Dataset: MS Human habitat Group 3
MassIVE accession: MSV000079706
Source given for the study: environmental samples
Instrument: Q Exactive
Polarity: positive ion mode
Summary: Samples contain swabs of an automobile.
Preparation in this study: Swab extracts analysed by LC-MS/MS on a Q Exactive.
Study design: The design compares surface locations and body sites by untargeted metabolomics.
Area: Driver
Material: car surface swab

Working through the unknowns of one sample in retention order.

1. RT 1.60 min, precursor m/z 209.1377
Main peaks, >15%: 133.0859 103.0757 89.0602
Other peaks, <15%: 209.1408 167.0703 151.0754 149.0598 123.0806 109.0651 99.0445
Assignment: [M+H]+ of C9H20O5; best candidate, uncertain: COCCOCCOCCOCCO.
Fragment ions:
  89.0602: C4H9O2+
  99.0445: C5H7O2+
  103.0757: C5H11O2+
  109.0651: C7H9O+
  123.0806: C8H11O+
  133.0859: C6H13O3+
  209.1408: C9H21O5+ (precursor)
Possible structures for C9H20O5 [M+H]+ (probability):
  COCCOCCOCCOCCO, p=0.54
  not listed, p=0.46

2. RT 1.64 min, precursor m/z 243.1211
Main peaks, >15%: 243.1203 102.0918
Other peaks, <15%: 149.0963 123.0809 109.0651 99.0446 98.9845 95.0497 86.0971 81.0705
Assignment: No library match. No confident formula. By mass alone: 149.0963 C10H13O+, 123.0809 C8H11O+, 109.0651 C7H9O+, 102.0918 C5H12NO+, 86.0971 C5H12N+, 81.0705 C6H9+.

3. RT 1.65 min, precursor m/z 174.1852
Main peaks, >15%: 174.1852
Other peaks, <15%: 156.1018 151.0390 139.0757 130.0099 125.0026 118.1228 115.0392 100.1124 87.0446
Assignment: Ion C10H24NO+, likely [M+H]+ of C10H23NO; structure open.
